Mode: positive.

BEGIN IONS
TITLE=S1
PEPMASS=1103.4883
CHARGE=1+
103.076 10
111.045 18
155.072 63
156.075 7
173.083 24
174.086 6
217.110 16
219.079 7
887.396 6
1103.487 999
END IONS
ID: Best ion formula, uncertain: C52H79O25+. A better scan would help confirm this. RT = 366 s.
Fragment ions: 1103.487 = C52H79O25+ precursor | 219.079 = C16H11O+ | 217.110 = C10H17O5+ | 111.045 = C6H7O2+ | 103.076 = C5H11O2+
Candidates for C52H78O25 [M+H]+, with the chance of each: COCC1OC(OC2C(COCc3ccccc3)OC(C)C(OC)C2OC)C(OC)C(OC)C1OC1OC(CO)C(OC2OC(CO)C(OC3OC4COC(c5ccccc5)OC4C(O)C3O)C(O)C2O)C(OC)C1OC 11% | other 89%

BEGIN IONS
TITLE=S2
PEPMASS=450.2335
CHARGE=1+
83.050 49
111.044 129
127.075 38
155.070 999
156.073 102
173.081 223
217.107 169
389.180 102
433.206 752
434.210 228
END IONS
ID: [M+NH4]+ of C20H32O10, probably 1,4,7,14,17,20-hexaoxacyclohexacosane-8,13,21,26-tetrone, O=C1CCCCC(=O)OCCOCCOC(=O)CCCCC(=O)OCCOCCO1. Likely class: Carboxylic acids and derivatives. RT = 363 s.
Fragment ions: 433.206 = C20H33O10+ loss of NH3 | 389.180 = C18H29O9+ loss of C2H7NO | 217.107 = C10H17O5+ | 111.044 = C6H7O2+ | 83.050 = C5H7O+
Candidates for C20H32O10 [M+NH4]+, with the chance of each: 1,4,7,14,17,20-hexaoxacyclohexacosane-8,13,21,26-tetrone, O=C1CCCCC(=O)OCCOCCOC(=O)CCCCC(=O)OCCOCCO1 74% | other 26%

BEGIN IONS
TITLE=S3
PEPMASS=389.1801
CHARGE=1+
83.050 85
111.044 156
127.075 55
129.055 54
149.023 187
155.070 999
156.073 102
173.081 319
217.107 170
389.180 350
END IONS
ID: Tentatively 1,4,7,14,17-pentaoxacyclotricosane-8,13,18,23-tetrone, O=C1CCCCC(=O)OCCOC(=O)CCCCC(=O)OCCOCCO1 (C18H28O9, [M+H]+). RT = 378 s.
Fragment ions: 389.180 = C18H29O9+ precursor | 217.107 = C10H17O5+ loss of C8H12O4 | 149.023 = C8H5O3+ | 129.055 = C6H9O3+ | 127.075 = C7H11O2+ | 111.044 = C6H7O2+ | 83.050 = C5H7O+
Candidates for C18H28O9 [M+H]+, with the chance of each: 1,4,7,14,17-pentaoxacyclotricosane-8,13,18,23-tetrone, O=C1CCCCC(=O)OCCOC(=O)CCCCC(=O)OCCOCCO1 65% | other 35%

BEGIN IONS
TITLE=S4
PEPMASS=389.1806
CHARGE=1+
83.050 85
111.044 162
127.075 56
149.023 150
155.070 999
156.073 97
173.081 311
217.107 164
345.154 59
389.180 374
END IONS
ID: Tentatively 1,4,7,14,17-pentaoxacyclotricosane-8,13,18,23-tetrone, O=C1CCCCC(=O)OCCOC(=O)CCCCC(=O)OCCOCCO1 (C18H28O9, [M+H]+). RT = 372 s.
Fragment ions: 389.180 = C18H29O9+ precursor | 345.154 = C16H25O8+ loss of C2H4O | 217.107 = C10H17O5+ loss of C8H12O4 | 149.023 = C8H5O3+ | 127.075 = C7H11O2+ | 111.044 = C6H7O2+ | 83.050 = C5H7O+
Candidates for C18H28O9 [M+H]+, with the chance of each: 1,4,7,14,17-pentaoxacyclotricosane-8,13,18,23-tetrone, O=C1CCCCC(=O)OCCOC(=O)CCCCC(=O)OCCOCCO1 65% | other 35%

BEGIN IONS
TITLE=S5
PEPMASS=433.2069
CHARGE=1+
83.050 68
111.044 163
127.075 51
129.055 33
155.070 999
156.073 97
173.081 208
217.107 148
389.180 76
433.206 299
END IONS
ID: Tentatively 1,4,7,14,17,20-hexaoxacyclohexacosane-8,13,21,26-tetrone, O=C1CCCCC(=O)OCCOCCOC(=O)CCCCC(=O)OCCOCCO1 (C20H32O10, [M+H]+). Likely class: Carboxylic acids and derivatives. RT = 363 s.
Fragment ions: 433.206 = C20H33O10+ precursor | 389.180 = C18H29O9+ loss of C2H4O | 217.107 = C10H17O5+ | 127.075 = C7H11O2+ | 111.044 = C6H7O2+ | 83.050 = C5H7O+
Candidates for C20H32O10 [M+H]+, with the chance of each: 1,4,7,14,17,20-hexaoxacyclohexacosane-8,13,21,26-tetrone, O=C1CCCCC(=O)OCCOCCOC(=O)CCCCC(=O)OCCOCCO1 67% | other 33%

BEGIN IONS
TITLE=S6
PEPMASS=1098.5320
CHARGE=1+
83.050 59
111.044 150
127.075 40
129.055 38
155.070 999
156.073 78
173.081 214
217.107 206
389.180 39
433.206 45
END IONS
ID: Ion C50H84NO25+, likely [M+NH4]+ of C50H80O25; structure open. RT = 366 s.
Fragment ions: 217.107 = C10H17O5+ | 111.044 = C6H7O2+ | 83.050 = C5H7O+

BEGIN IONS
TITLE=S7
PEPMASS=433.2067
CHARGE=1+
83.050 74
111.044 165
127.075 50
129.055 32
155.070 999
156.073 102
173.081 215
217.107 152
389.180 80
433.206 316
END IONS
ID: Tentatively 1,4,7,14,17,20-hexaoxacyclohexacosane-8,13,21,26-tetrone, O=C1CCCCC(=O)OCCOCCOC(=O)CCCCC(=O)OCCOCCO1 (C20H32O10, [M+H]+). RT = 369 s.
Fragment ions: 433.206 = C20H33O10+ precursor | 389.180 = C18H29O9+ loss of C2H4O | 217.107 = C10H17O5+ | 127.075 = C7H11O2+ | 111.044 = C6H7O2+ | 83.050 = C5H7O+
Candidates for C20H32O10 [M+H]+, with the chance of each: 1,4,7,14,17,20-hexaoxacyclohexacosane-8,13,21,26-tetrone, O=C1CCCCC(=O)OCCOCCOC(=O)CCCCC(=O)OCCOCCO1 67% | other 33%

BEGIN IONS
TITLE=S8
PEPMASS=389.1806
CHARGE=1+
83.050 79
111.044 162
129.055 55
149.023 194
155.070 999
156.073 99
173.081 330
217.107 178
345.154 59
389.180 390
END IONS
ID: Tentatively 1,4,7,14,17-pentaoxacyclotricosane-8,13,18,23-tetrone, O=C1CCCCC(=O)OCCOC(=O)CCCCC(=O)OCCOCCO1 (C18H28O9, [M+H]+). RT = 364 s.
Fragment ions: 389.180 = C18H29O9+ precursor | 345.154 = C16H25O8+ loss of C2H4O | 217.107 = C10H17O5+ loss of C8H12O4 | 149.023 = C8H5O3+ | 129.055 = C6H9O3+ | 111.044 = C6H7O2+ | 83.050 = C5H7O+
Candidates for C18H28O9 [M+H]+, with the chance of each: 1,4,7,14,17-pentaoxacyclotricosane-8,13,18,23-tetrone, O=C1CCCCC(=O)OCCOC(=O)CCCCC(=O)OCCOCCO1 65% | other 35%

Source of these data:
Organism or sample type: Homo sapiens
MS platform: Q Exactive
Preparation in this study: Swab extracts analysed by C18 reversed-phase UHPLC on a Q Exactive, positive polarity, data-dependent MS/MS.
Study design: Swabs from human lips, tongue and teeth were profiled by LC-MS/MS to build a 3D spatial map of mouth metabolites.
Method: C18 RP-UHPLC, Q Exactive, positive mode
Material: mouth swab
Project: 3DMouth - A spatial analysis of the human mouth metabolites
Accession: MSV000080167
